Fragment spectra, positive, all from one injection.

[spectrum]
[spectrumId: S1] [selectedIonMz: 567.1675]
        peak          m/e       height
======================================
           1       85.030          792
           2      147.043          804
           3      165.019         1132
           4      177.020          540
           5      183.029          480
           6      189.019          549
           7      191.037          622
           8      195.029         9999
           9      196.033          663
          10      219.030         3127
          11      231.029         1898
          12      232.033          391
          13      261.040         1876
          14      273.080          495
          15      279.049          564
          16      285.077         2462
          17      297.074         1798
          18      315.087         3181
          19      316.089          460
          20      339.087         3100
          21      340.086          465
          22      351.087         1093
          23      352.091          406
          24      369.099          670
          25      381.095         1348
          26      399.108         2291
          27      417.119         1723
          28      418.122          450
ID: Tentatively O=C1CC(c2ccc(O)cc2)Oc2cc(O)c(C3OC(CO)C(O)C(O)C3OC3OCC(O)C(O)C3O)c(O)c21 or a related isomer (C26H30O14, [M+H]+). Likely class: Flavonoids. tR 2.0 min.
Annotated peaks: m/z 85.030 C4H5O2+ | m/z 147.043 C9H7O2+ | m/z 165.019 C8H5O4+ | m/z 177.020 C9H5O4+ | m/z 183.029 C8H7O5+ | m/z 195.029 C9H7O5+ | m/z 219.030 C11H7O5+ | m/z 231.029 C12H7O5+ | m/z 261.040 C13H9O6+ | m/z 273.080 C8H17O10+ | m/z 279.049 C13H11O7+ | m/z 285.077 C16H13O5+ | m/z 297.074 C17H13O5+ | m/z 315.087 C17H15O6+ | m/z 339.087 C19H15O6+ | m/z 369.099 C20H17O7+ | m/z 399.108 C21H19O8+ | m/z 417.119 C21H21O9+

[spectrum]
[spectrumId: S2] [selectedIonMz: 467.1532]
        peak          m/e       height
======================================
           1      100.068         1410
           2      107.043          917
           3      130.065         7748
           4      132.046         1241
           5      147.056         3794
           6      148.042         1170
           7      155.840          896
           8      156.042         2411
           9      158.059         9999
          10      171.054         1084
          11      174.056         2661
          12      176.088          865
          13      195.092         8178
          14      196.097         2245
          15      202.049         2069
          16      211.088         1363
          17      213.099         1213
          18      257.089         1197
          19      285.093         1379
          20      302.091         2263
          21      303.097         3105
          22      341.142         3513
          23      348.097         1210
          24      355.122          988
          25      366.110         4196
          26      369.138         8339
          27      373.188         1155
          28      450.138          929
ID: Ion formula probably C22H27O11+. This scan alone may not settle the call. tR 2.3 min.

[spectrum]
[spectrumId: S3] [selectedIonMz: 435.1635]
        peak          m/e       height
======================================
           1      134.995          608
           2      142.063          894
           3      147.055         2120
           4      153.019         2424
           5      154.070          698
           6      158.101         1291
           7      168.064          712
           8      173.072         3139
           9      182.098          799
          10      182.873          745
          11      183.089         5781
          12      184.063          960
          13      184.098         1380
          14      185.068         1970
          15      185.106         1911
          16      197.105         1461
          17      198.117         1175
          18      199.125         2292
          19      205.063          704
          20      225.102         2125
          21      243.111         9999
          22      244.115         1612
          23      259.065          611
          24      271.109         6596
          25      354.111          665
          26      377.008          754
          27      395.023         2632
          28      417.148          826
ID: [M+H]+ of C23H22N4O5; best candidate, uncertain: Tryptoquivaline Q, CC1(C)NC2N(C1=O)c1ccccc1C2(O)CC(C(=O)O)n1cnc2ccccc2c1=O. Likely class: Diazanaphthalenes. tR 2.4 min.
Annotated peaks: m/z 147.055 C8H7N2O+ | m/z 153.019 C7H5O4+ | m/z 154.070 C4H12NO5+ | m/z 173.072 C10H9N2O+ | m/z 182.098 C13H12N+ | m/z 184.098 C9H14NO3+ | m/z 185.068 C6H9N4O3+ | m/z 185.106 C12H13N2+ | m/z 197.105 C8H13N4O2+ | m/z 199.125 C13H15N2+ | m/z 225.102 C14H13N2O+ | m/z 271.109 C15H15N2O3+
Candidates for C23H22N4O5 [M+H]+, with the chance of each: Tryptoquivaline Q, CC1(C)NC2N(C1=O)c1ccccc1C2(O)CC(C(=O)O)n1cnc2ccccc2c1=O: 0.68 | none of these: 0.32

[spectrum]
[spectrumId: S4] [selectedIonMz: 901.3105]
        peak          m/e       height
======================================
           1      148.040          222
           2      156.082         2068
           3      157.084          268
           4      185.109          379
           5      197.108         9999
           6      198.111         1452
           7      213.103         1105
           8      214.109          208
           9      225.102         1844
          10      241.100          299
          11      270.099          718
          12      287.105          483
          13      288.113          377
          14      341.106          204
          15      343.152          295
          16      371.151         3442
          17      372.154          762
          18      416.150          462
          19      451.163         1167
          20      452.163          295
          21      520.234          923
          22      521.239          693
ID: [2M+H]+ of C23H22N4O6; best candidate, uncertain: CC1(C)C(=O)N2c3ccccc3C(O)(CC(C(=O)O)n3cnc4ccccc4c3=O)C2N1O. Another ion of the same compound would help confirm this. tR 2.6 min.
Annotated peaks: m/z 156.082 C11H10N+ | m/z 197.108 C13H13N2+ | m/z 213.103 C13H13N2O+ | m/z 225.102 C14H13N2O+

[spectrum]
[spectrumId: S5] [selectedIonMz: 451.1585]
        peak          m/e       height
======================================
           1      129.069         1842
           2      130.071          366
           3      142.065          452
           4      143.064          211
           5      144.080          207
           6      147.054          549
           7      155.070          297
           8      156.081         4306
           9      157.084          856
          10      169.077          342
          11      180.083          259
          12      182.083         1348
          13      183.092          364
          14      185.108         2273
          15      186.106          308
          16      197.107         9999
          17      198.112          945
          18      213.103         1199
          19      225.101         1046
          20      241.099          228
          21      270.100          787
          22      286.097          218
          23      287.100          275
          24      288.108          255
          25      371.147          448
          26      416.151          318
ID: Likely CC1(C)C(=O)N2c3ccccc3C(O)(CC(C(=O)O)n3cnc4ccccc4c3=O)C2N1O (C23H22N4O6, [M+H]+). Likely class: Diazanaphthalenes. tR 2.6 min.
Annotated peaks: m/z 129.069 C10H9+ | m/z 142.065 C10H8N+ | m/z 156.081 C11H10N+ | m/z 182.083 C9H12NO3+ | m/z 185.108 C12H13N2+ | m/z 197.107 C13H13N2+ | m/z 213.103 C13H13N2O+ | m/z 270.100 C12H16NO6+
Candidates for C23H22N4O6 [M+H]+, with the chance of each: CC1(C)C(=O)N2c3ccccc3C(O)(CC(C(=O)O)n3cnc4ccccc4c3=O)C2N1O: 0.77 | none of these: 0.23

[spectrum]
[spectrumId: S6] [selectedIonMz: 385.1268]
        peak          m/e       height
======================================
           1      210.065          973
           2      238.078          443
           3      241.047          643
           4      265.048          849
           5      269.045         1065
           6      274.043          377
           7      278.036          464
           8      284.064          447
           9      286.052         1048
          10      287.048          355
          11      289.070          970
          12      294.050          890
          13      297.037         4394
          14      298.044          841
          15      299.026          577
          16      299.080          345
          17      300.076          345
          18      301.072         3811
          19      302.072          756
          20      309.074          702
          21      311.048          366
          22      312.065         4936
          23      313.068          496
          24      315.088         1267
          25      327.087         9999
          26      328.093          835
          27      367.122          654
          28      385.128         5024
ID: Tentatively COc1c2c(c(O)c3c(=O)c4c(OC)cccc4oc13)C1CCCC(C)(O2)O1 or a related isomer (C21H20O7, [M+H]+). Likely class: Benzopyrans. tR 3.8 min.
Annotated peaks: m/z 265.048 C16H9O4+ | m/z 269.045 C15H9O5+ | m/z 289.070 C15H13O6+ loss of C6H8O | m/z 297.037 C16H9O6+ loss of C5H12O | m/z 301.072 C16H13O6+ loss of C5H8O | m/z 309.074 C18H13O5+ loss of C3H8O2 | m/z 315.088 C17H15O6+ loss of C4H6O | m/z 327.087 C18H15O6+ loss of C3H6O | m/z 367.122 C21H19O6+ loss of H2O | m/z 385.128 C21H21O7+ precursor
Candidates for C21H20O7 [M+H]+, with the chance of each: COc1c2c(c(O)c3c(=O)c4c(OC)cccc4oc13)C1CCCC(C)(O2)O1: 0.20 | none of these: 0.80

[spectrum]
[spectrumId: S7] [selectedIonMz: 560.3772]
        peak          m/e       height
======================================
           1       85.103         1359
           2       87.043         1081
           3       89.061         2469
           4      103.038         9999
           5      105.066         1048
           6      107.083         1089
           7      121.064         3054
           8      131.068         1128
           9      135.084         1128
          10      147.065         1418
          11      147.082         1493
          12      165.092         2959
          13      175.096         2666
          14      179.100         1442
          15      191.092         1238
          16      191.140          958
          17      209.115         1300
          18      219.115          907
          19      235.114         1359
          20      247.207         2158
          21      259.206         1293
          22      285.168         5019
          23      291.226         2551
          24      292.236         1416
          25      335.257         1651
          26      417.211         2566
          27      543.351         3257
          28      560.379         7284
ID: Tentatively CCCCCCCCCc1ccc(OCCOCCOCCOCCOCCOCCOCC(=O)O)cc1 or a related isomer (C29H50O9, [M+NH4]+). tR 4.1 min.
Annotated peaks: m/z 85.103 C6H13+ | m/z 87.043 C4H7O2+ | m/z 89.061 C4H9O2+ | m/z 103.038 C4H7O3+ | m/z 121.064 C8H9O+ | m/z 147.065 C6H11O4+ | m/z 147.082 C10H11O+ | m/z 165.092 C10H13O2+ | m/z 175.096 C8H15O4+ | m/z 191.092 C8H15O5+ | m/z 219.115 C17H15+ | m/z 235.114 C17H15O+ | m/z 247.207 C17H27O+ | m/z 259.206 C18H27O+ | m/z 335.257 C21H35O3+ | m/z 417.211 C20H33O9+ | m/z 543.351 C29H51O9+ loss of NH3 | m/z 560.379 C29H54NO9+ precursor
Candidates for C29H50O9 [M+NH4]+, with the chance of each: CCCCCCCCCc1ccc(OCCOCCOCCOCCOCCOCCOCC(=O)O)cc1: 0.27 | CCC(C)CCC(CC)c1ccc(OCCOCCOCCOCCOCCOCCOCC(=O)O)cc1: 0.10 | CCCCCCC(C)(C)c1ccc(OCCOCCOCCOCCOCCOCCOCC(=O)O)cc1 (in silico): 0.03 | none of these: 0.60

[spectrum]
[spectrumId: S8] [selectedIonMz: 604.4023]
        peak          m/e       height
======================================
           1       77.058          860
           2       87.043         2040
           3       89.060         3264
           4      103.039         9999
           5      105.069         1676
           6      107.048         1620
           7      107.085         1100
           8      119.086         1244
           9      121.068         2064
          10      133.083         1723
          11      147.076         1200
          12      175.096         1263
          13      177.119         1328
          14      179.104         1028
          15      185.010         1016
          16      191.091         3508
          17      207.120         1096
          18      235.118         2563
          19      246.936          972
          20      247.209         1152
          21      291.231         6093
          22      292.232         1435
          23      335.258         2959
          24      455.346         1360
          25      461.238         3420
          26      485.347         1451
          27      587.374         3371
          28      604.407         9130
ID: Ion formula probably C31H58NO10+. This scan alone may not settle the call. tR 4.1 min.
Annotated peaks: m/z 77.058 C3H9O2+ | m/z 87.043 C4H7O2+ | m/z 89.060 C4H9O2+ | m/z 103.039 C4H7O3+ | m/z 105.069 C8H9+ | m/z 107.048 C7H7O+ | m/z 107.085 C8H11+ | m/z 119.086 C9H11+ | m/z 175.096 C8H15O4+ | m/z 185.010 C7H5O6+ | m/z 191.091 C8H15O5+ | m/z 207.120 C16H15+ | m/z 235.118 C10H19O6+ | m/z 247.209 C17H27O+ | m/z 291.231 C19H31O2+ | m/z 335.258 C21H35O3+ | m/z 461.238 C22H37O10+ | m/z 485.347 C27H49O7+ | m/z 587.374 C31H55O10+ loss of NH3 | m/z 604.407 C31H58NO10+ precursor
Candidates for C31H54O10 [M+NH4]+, with the chance of each: CCCCCCCCCc1ccc(OCCOCCOCCOCCOCCOCCOCCOCC(=O)O)cc1: 0.10 | none of these: 0.90

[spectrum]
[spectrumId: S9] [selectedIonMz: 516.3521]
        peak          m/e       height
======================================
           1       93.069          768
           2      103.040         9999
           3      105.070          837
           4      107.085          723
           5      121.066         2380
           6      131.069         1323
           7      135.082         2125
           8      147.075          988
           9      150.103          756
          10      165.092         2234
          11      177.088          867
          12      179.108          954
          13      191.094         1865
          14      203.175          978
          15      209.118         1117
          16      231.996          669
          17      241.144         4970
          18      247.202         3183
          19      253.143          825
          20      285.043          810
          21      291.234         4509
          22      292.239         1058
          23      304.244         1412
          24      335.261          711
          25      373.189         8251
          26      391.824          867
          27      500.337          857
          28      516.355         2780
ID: [M+NH4]+ of C27H46O8; best candidate, uncertain: CCCCCCCCCc1ccc(OCCOCCOCCOCCOCCOCC(=O)O)cc1. tR 4.1 min.
Annotated peaks: m/z 93.069 C7H9+ | m/z 103.040 C4H7O3+ | m/z 105.070 C8H9+ | m/z 107.085 C8H11+ | m/z 121.066 C8H9O+ | m/z 131.069 C6H11O3+ | m/z 135.082 C9H11O+ | m/z 165.092 C10H13O2+ | m/z 179.108 C11H15O2+ | m/z 209.118 C12H17O3+ | m/z 241.144 C13H21O4+ | m/z 253.143 C14H21O4+ | m/z 291.234 C19H31O2+ | m/z 335.261 C21H35O3+ | m/z 373.189 C18H29O8+ | m/z 516.355 C27H50NO8+ precursor
Candidates for C27H46O8 [M+NH4]+, with the chance of each: CCCCCCCCCc1ccc(OCCOCCOCCOCCOCCOCC(=O)O)cc1: 0.58 | CCC(C)CCC(CC)c1ccc(OCCOCCOCCOCCOCCOCC(=O)O)cc1: 0.04 | none of these: 0.38

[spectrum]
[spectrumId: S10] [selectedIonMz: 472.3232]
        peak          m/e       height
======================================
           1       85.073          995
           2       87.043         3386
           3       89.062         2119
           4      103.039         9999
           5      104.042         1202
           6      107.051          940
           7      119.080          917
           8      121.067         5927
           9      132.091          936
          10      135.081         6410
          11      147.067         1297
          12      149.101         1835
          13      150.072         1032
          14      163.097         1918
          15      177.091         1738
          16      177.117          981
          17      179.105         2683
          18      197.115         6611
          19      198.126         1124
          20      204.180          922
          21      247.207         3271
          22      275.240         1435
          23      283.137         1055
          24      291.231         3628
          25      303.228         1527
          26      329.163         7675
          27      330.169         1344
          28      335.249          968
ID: Tentatively CCCCCCCCCc1ccc(OCCOCCOCCOCCOCC(=O)O)cc1 or a related isomer (C25H42O7, [M+NH4]+). tR 4.1 min.
Annotated peaks: m/z 87.043 C4H7O2+ | m/z 103.039 C4H7O3+ | m/z 107.051 C7H7O+ | m/z 121.067 C8H9O+ | m/z 135.081 C9H11O+ | m/z 147.067 C6H11O4+ | m/z 163.097 C7H15O4+ | m/z 177.091 C11H13O2+ | m/z 179.105 C11H15O2+ | m/z 247.207 C17H27O+ | m/z 275.240 C19H31O+ | m/z 291.231 C19H31O2+ | m/z 329.163 C16H25O7+
Candidates for C25H42O7 [M+NH4]+, with the chance of each: CCCCCCCCCc1ccc(OCCOCCOCCOCCOCC(=O)O)cc1: 0.20 | CCC(C)CCC(CC)c1ccc(OCCOCCOCCOCCOCC(=O)O)cc1: 0.09 | CCCCCCC(C)(C)c1ccc(OCCOCCOCCOCCOCC(=O)O)cc1 (in silico): 0.05 | none of these: 0.66

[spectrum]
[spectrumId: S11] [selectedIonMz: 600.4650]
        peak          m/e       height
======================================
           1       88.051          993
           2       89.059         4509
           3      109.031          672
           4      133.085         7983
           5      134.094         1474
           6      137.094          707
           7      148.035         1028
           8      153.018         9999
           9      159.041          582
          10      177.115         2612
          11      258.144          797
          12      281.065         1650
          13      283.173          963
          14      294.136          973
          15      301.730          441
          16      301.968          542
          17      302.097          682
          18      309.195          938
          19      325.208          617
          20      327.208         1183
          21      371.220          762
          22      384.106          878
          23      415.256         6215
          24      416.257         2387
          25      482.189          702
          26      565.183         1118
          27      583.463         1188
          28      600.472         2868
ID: Ion formula probably C30H66NO10+. Likely class: Organooxygen compounds. tR 4.2 min.
Annotated peaks: m/z 89.059 C4H9O2+ | m/z 133.085 C6H13O3+ | m/z 153.018 C7H5O4+ | m/z 415.256 C18H39O10+ | m/z 600.472 C30H66NO10+ precursor

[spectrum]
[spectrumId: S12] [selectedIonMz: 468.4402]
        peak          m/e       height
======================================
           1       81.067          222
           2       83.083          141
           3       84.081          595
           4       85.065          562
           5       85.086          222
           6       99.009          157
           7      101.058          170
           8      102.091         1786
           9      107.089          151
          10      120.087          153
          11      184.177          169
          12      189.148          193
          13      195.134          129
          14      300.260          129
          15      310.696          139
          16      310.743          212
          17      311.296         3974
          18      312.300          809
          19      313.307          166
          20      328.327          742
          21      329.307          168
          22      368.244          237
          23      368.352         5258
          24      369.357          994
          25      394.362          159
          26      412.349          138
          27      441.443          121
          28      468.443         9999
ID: Tentatively CCCCCCCCCCCCCCCCCC(=O)OCCN1C(C)(C)CC(O)CC1(C)C or a related isomer (C29H57NO3, [M+H]+). Likely class: Fatty Acyls. tR 4.4 min.
Annotated peaks: m/z 84.081 C5H10N+ | m/z 85.065 C5H9O+ | m/z 102.091 C5H12NO+ | m/z 311.296 C20H39O2+ | m/z 368.352 C23H46NO2+ | m/z 468.443 C29H58NO3+ precursor
Candidates for C29H57NO3 [M+H]+, with the chance of each: CCCCCCCCCCCCCCCCCC(=O)OCCN1C(C)(C)CC(O)CC1(C)C: 0.58 | none of these: 0.42

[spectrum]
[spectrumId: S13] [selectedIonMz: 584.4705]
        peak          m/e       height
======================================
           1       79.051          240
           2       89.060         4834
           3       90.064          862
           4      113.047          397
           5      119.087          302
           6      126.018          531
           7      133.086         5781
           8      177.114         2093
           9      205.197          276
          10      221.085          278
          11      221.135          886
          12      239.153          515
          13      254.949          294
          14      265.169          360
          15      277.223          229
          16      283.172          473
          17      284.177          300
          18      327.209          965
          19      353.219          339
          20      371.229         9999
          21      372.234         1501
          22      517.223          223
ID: Tentatively CCCCCCCCCCCCCCOCCOCCOCCOCCOCCOCCOCCOCCO or a related isomer (C30H62O9, [M+NH4]+). Likely class: Organooxygen compounds. tR 4.6 min.
Annotated peaks: m/z 89.060 C4H9O2+ | m/z 133.086 C6H13O3+ | m/z 177.114 C8H17O4+ | m/z 221.135 C17H17+ | m/z 371.229 C16H35O9+
Candidates for C30H62O9 [M+NH4]+, with the chance of each: CCCCCCCCCCCCCCOCCOCCOCCOCCOCCOCCOCCOCCO: 0.56 | none of these: 0.44

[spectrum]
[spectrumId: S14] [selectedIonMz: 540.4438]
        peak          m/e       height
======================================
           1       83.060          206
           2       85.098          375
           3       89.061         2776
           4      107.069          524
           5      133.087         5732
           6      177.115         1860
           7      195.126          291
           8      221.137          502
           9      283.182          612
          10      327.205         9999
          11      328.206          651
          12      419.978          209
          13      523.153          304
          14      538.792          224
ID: Tentatively CCCCCCCCCCCCCCOCCOCCOCCOCCOCCOCCOCCO or a related isomer (C28H58O8, [M+NH4]+). Likely class: Organooxygen compounds. tR 4.6 min.
Annotated peaks: m/z 107.069 C4H11O3+ | m/z 327.205 C14H31O8+
Candidates for C28H58O8 [M+NH4]+, with the chance of each: CCCCCCCCCCCCCCOCCOCCOCCOCCOCCOCCOCCO: 0.58 | none of these: 0.42

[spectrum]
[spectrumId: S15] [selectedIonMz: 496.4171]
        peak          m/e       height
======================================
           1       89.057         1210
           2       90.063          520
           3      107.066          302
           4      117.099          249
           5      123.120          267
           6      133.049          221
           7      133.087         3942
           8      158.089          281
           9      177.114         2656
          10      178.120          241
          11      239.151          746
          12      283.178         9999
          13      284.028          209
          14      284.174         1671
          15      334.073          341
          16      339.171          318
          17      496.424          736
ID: Ion formula probably C26H58NO7+. tR 4.6 min.
Annotated peaks: m/z 239.151 C10H23O6+ | m/z 283.178 C12H27O7+ | m/z 284.174 C11H26NO7+ | m/z 496.424 C26H58NO7+ precursor
Candidates for C26H54O7 [M+NH4]+, with the chance of each: 3,6,9,12,15,18-Hexaoxadotriacontan-1-ol, CCCCCCCCCCCCCCOCCOCCOCCOCCOCCOCCO: 0.17 | CCCCCCCCCCCCC(C)OCCOCCOCCOCCOCCOCCO (in silico): 0.07 | none of these: 0.76

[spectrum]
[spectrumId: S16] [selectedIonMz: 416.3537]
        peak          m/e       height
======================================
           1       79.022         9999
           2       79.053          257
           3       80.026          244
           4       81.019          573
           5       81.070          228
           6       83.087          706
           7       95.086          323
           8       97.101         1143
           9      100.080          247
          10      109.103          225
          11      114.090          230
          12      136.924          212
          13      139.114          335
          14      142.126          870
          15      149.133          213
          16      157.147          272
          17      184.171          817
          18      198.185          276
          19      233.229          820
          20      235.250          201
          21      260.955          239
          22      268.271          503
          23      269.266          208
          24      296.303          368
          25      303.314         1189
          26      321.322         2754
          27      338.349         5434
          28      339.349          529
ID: Ion formula probably C27H46NO2+. This scan alone may not settle the call. Much of the strong signal is not assigned to this ion. tR 5.3 min.

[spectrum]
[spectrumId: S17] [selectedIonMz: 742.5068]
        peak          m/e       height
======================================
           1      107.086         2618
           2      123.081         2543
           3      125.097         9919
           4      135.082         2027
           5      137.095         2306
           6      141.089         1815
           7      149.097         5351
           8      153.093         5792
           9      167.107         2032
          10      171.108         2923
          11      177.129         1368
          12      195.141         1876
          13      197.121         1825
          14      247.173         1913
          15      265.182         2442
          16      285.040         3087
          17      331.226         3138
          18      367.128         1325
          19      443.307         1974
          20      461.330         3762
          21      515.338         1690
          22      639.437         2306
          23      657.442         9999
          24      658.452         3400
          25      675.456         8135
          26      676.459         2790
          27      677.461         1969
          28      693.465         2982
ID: Ion formula probably C40H72NO11+. tR 5.3 min.
Annotated peaks: m/z 107.086 C8H11+ | m/z 123.081 C8H11O+ | m/z 125.097 C8H13O+ | m/z 135.082 C9H11O+ | m/z 137.095 C9H13O+ | m/z 149.097 C10H13O+ | m/z 153.093 C9H13O2+ | m/z 167.107 C10H15O2+ | m/z 177.129 C12H17O+ | m/z 265.182 C16H25O3+ | m/z 285.040 C15H9O6+ | m/z 331.226 C21H31O3+ | m/z 461.330 C28H45O5+ | m/z 515.338 C24H51O11+ | m/z 657.442 C39H61O8+ loss of CH11NO3 | m/z 658.452 C35H64NO10+ loss of C5H8O | m/z 693.465 C39H65O10+ loss of CH7NO

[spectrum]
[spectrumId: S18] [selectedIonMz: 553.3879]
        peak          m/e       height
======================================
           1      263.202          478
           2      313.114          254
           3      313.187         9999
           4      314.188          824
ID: Tentatively CCCCCCCCCCCCOC(=O)CCSCCC(=O)OCCCCCCC(O)CCCCC or a related isomer (C30H58O5S, [M+Na]+). Another ion of the same compound would help confirm this. tR 5.8 min.
Annotated peaks: m/z 313.187 C17H29O3S+

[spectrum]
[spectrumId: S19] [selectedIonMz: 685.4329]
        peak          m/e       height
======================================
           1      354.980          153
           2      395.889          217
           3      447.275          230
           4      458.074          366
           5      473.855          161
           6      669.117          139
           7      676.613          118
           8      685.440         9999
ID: Composition C42H63NaO4P+; not identified further. Another ion of the same compound would help confirm this. tR 6.9 min.

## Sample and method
Instrument: Maxis II HD Bruker q-TOF
Study design: A spectral library of natural product standards from the NIH NGC collection, analysed by untargeted LC-MS/MS in positive ionization mode. Each run is a pooled well of pure compounds from a 96-well plate, so there are no experimental groups to compare.
Run type: standard
Study: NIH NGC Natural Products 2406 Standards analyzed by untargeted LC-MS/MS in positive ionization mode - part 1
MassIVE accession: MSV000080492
